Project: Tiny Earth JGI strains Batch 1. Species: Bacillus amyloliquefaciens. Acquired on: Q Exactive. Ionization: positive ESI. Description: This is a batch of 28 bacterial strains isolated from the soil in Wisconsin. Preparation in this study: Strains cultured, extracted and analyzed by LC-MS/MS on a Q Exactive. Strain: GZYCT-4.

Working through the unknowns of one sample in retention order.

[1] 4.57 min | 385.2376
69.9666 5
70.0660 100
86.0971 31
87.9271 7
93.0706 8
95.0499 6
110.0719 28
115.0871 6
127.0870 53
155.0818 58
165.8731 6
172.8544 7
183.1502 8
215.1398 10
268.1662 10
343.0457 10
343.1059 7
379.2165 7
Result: Low-mass fragments fit 155.0818 C7H11N2O2+, 127.0870 C6H11N2O+, 115.0871 C5H11N2O+, 110.0719 C5H8N3+, 95.0499 C6H7O+, 93.0706 C7H9+, 86.0971 C5H12N+. Often a marker: 110.0719 (histidine immonium), 86.0971 (leucine or isoleucine immonium); isomers are possible. Formula: undetermined. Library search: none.

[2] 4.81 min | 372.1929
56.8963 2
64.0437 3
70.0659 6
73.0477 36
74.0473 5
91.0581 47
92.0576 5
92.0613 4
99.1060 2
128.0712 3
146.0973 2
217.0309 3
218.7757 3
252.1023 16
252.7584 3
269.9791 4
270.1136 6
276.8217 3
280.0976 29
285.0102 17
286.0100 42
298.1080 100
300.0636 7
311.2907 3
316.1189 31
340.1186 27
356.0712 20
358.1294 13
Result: C20H26N3O4+; most likely C20H25N3O4 as [M+H]+. No structure assigned. Much of the strong signal is not assigned to this ion.

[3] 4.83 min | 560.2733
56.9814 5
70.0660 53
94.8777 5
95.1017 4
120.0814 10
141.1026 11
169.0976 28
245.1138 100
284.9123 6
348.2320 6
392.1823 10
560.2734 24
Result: [M+H]+ of C27H37N5O8; a weak lead is CC(N)C(=O)N1CCCC1C(=O)NC(Cc1ccccc1)C(=O)N1CCCC1C(=O)NC(CCC(=O)O)C(=O)O or something close to it. Class: Polypeptides. Estimated probability 0.53.
Peak formulas, by exact mass: 560.2734 C27H38N5O8+ (precursor); 392.1823 C19H26N3O6+; 245.1138 C10H17N2O5+; 169.0976 C8H13N2O2+; 141.1026 C7H13N2O+; 120.0814 C8H10N+; 70.0660 C4H8N+
Possible structures for C27H37N5O8 [M+H]+ (probability): CC(N)C(=O)N1CCCC1C(=O)NC(Cc1ccccc1)C(=O)N1CCCC1C(=O)NC(CCC(=O)O)C(=O)O (0.44); not listed (0.56)

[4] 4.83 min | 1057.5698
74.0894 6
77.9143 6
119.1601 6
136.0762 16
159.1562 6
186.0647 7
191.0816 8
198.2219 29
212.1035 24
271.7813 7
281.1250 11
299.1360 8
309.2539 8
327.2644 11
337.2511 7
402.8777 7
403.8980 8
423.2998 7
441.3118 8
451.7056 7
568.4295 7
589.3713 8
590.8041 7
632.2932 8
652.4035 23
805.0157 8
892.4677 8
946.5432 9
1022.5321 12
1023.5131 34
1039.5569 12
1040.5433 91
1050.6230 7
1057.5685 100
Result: C49H77N12O14+; most likely C49H76N12O14 as [M+H]+. No structure assigned. Estimated probability 0.95.
Peak formulas, by exact mass: 1057.5685 C49H77N12O14+ (precursor); 1040.5433 C49H74N11O14+ loss of NH3; 1022.5321 C49H72N11O13+ loss of H2O + NH3; 892.4677 C42H66N7O14+; 423.2998 C23H35N8+; 299.1360 C12H19N4O5+; 212.1035 C9H14N3O3+; 198.2219 C13H28N+; 191.0816 C10H11N2O2+; 136.0762 C8H10NO+
Possible structures for C49H76N12O14 [M+H]+ (probability): Iturin A-4, CC(C)CCCCCCCCCC1CC(O)=NC(CC(N)=O)C(O)=NC(Cc2ccc(O)cc2)C(O)=NC(CC(N)=O)C(O)=NC(CCC(N)=O)C(=O)N2CCCC2C(O)=NC(CC(N)=O)C(O)=NC(CO)C(O)=N1 (0.30); C-15 iturin A, CCC(C)CCCCCCCCC1CC(=O)NC(CC(N)=O)C(=O)NC(Cc2ccc(O)cc2)C(=O)NC(CC(N)=O)C(=O)NC(CCC(N)=O)C(=O)N2CCCC2C(=O)NC(CC(N)=O)C(=O)NC(CO)C(=O)N1 (0.05); not listed (0.65)

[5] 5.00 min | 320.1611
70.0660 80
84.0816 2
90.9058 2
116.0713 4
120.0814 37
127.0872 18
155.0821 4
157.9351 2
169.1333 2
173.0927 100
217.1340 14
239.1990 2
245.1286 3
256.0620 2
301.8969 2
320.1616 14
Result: [M+H]+ of C16H21N3O4; probably Phe-Pro-Gly, NC(Cc1ccccc1)C(=O)N1CCCC1C(=O)NCC(=O)O or a near isomer. Estimated probability 0.70.
Peak formulas, by exact mass: 320.1616 C16H22N3O4+ (precursor); 217.1340 C13H17N2O+; 173.0927 C7H13N2O3+; 127.0872 C6H11N2O+; 120.0814 C8H10N+; 116.0713 C5H10NO2+; 70.0660 C4H8N+
Possible structures for C16H21N3O4 [M+H]+ (probability): Phe-Pro-Gly, NC(Cc1ccccc1)C(=O)N1CCCC1C(=O)NCC(=O)O (0.70); not listed (0.30)

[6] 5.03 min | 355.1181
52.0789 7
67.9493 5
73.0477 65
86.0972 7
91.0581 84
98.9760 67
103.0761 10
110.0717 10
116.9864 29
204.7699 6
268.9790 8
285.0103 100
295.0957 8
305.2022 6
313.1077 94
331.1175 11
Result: Precursor loses C2H2O to 313.1077. Low-mass fragments fit 110.0717 C5H8N3+, 103.0761 C5H11O2+, 86.0972 C5H12N+. Formula: undetermined. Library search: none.

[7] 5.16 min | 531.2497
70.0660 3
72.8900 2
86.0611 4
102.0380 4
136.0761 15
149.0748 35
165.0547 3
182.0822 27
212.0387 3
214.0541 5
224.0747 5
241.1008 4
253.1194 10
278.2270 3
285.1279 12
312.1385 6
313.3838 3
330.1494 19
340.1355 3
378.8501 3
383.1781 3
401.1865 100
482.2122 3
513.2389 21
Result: C23H39N4O8S+; most likely C23H38N4O8S as [M+H]+. No structure assigned. Estimated probability 0.77.
Peak formulas, by exact mass: 513.2389 C23H37N4O7S+ loss of H2O; 401.1865 C17H29N4O5S+; 330.1494 C14H24N3O4S+; 312.1385 C14H22N3O3S+; 253.1194 C12H17N2O4+; 224.0747 C11H14NO2S+; 214.0541 C9H12NO3S+; 182.0822 C9H12NO3+; 149.0748 C5H13N2OS+; 136.0761 C8H10NO+

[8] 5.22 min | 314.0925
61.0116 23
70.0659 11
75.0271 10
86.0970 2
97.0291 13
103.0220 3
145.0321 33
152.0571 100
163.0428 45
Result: [M+H]+ of C11H15N5O4S, probably CSCC1OC(n2cnc3c(=O)[nH]c(N)nc32)C(O)C1O. Estimated probability 0.73.
Peak formulas, by exact mass: 163.0428 C6H11O3S+; 152.0571 C5H6N5O+ protonated guanine; 145.0321 C6H9O2S+; 97.0291 C5H5O2+; 75.0271 C3H7S+; 70.0659 C4H8N+; 61.0116 C2H5S+
Possible structures for C11H15N5O4S [M+H]+ (probability): CSCC1OC(n2cnc3c(=O)[nH]c(N)nc32)C(O)C1O (0.73); not listed (0.27)

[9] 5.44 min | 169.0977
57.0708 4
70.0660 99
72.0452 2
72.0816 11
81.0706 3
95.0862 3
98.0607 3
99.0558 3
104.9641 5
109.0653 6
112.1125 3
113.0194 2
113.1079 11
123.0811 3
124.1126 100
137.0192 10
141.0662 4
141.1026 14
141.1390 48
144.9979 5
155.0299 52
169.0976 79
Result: Ion formula probably C8H13N2O2+. This spectrum alone may not be enough to confirm it.

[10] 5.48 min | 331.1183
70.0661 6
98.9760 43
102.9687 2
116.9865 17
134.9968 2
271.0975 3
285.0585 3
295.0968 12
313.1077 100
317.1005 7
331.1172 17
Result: Ion formula probably C18H19O6+. Estimated probability 0.79.
Peak formulas, by exact mass: 331.1172 C18H19O6+ (precursor); 313.1077 C18H17O5+ loss of H2O; 295.0968 C18H15O4+ loss of 2 H2O
Possible structures for C18H18O6 [M+H]+ (probability): aflatoxin B1 dialcohol, COc1cc2c(c3c1C1=C(C(=O)CC1)C(=O)C3)C(C(O)CO)CO2 (0.11); not listed (0.89)

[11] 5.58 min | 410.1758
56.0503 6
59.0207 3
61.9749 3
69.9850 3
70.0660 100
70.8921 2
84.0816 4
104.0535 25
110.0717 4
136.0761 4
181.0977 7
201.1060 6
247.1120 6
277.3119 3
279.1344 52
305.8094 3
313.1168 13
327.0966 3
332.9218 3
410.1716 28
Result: C19H28N3O5S+; most likely C19H27N3O5S as [M+H]+. No structure assigned. Estimated probability 0.79.
Peak formulas, by exact mass: 410.1716 C19H28N3O5S+ (precursor); 279.1344 C14H19N2O4+; 201.1060 C9H17N2OS+; 181.0977 C9H13N2O2+; 136.0761 C8H10NO+; 104.0535 C4H10NS+; 70.0660 C4H8N+; 56.0503 C3H6N+
Possible structures for C19H27N3O5S [M+H]+ (probability): Met-Pro-Tyr, CSCCC(N)C(=O)N1CCCC1C(=O)NC(Cc1ccc(O)cc1)C(=O)O (0.24); Pro-Met-Tyr, CSCCC(NC(=O)C1CCCN1)C(=O)NC(Cc1ccc(O)cc1)C(=O)O (0.12); CSCCC(N)C(=O)N1CCCC1C(=O)NC(Cc1ccccc1O)C(=O)O (in silico) (0.05); not listed (0.59)

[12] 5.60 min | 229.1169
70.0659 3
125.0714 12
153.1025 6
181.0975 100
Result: Low-mass fragments fit 153.1025 C8H13N2O+, 125.0714 C6H9N2O+. Formula: undetermined. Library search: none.

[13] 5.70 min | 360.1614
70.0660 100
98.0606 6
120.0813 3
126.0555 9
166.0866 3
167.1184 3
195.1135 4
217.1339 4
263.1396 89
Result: Low-mass fragments fit 126.0555 C6H8NO2+, 98.0606 C5H8NO+. Formula: undetermined. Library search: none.

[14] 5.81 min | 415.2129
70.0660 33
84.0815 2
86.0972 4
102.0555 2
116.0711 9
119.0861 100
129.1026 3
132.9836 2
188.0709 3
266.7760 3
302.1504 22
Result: Low-mass fragments fit 119.0861 C9H11+, 116.0711 C5H10NO2+. Formula: undetermined. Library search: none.

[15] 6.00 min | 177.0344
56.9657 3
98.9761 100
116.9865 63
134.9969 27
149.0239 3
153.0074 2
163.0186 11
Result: Reads as calcium adduct ion (CaC7H9N2O+). Estimated probability 0.73.

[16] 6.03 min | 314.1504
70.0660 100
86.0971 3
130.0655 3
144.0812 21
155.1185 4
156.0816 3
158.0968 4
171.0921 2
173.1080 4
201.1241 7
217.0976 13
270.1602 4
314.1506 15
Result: [M+H]+ of C17H19N3O3; a weak lead is O=C(O)C1Cc2c([nH]c3ccccc23)CN1C(=O)C1CCCN1 or something close to it. Estimated probability 0.52.
Peak formulas, by exact mass: 314.1506 C17H20N3O3+ (precursor); 217.0976 C12H13N2O2+ loss of C5H7NO; 173.1080 C11H13N2+; 155.1185 C8H15N2O+; 144.0812 C10H10N+; 70.0660 C4H8N+
Possible structures for C17H19N3O3 [M+H]+ (probability): O=C(O)C1Cc2c([nH]c3ccccc23)CN1C(=O)C1CCCN1 (0.50); not listed (0.50)
